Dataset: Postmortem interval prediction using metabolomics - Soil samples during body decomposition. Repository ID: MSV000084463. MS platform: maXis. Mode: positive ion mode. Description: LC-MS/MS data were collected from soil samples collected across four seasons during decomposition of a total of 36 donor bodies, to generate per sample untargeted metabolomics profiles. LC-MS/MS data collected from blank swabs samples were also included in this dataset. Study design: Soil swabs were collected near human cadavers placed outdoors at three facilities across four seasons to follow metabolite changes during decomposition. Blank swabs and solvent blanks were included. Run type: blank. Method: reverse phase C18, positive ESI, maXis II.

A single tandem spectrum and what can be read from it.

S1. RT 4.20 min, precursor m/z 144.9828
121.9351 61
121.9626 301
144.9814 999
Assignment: Ion formula probably C5H2N2NaS+.
